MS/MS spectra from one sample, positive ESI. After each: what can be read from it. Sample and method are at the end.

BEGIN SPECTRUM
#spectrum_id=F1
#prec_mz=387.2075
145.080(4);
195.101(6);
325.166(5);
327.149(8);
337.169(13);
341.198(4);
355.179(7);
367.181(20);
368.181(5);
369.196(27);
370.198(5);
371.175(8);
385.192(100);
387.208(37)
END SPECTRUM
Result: Best ion formula, uncertain: C25H27N2O2+. Retention time: 3.2 min.

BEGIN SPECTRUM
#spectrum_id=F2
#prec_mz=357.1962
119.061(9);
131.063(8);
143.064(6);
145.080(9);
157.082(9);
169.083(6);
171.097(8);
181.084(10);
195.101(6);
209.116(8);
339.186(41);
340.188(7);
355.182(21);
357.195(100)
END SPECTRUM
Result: Neutral losses: H2O to 339.186. Retention time: 3.2 min.

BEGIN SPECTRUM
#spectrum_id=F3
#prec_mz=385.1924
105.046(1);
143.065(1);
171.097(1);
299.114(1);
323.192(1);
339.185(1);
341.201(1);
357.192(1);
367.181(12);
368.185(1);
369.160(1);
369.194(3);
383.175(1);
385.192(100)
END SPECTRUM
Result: Neutral losses: H2O to 367.181, CO2 to 341.201. Ranked ion formulas (unconfirmed): C25H25N2O2+ 0.78. If right, neutral C25H24N2O2, [M+H]+. If C25H25N2O2+: main product ions: 369.160 C24H21N2O2+, 367.181 C25H23N2O+, 341.201 C24H25N2+, 339.185 C24H23N2+. Retention time: 3.2 min.

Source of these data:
Species: Sarcophyton glaucum
Acquired on: maXis
Sample metadata: method: C18 reverse phase, ESI positive, maXis; extract: dichloromethane-methanol (1:1); material: soft coral crude extract; latitude and longitude as deposited: 7.18 N, 134.36 E; strain: S. glaucum clade F; setting: Wonder Channel
Title: Sarcophyton coral samples from Palau
Keywords: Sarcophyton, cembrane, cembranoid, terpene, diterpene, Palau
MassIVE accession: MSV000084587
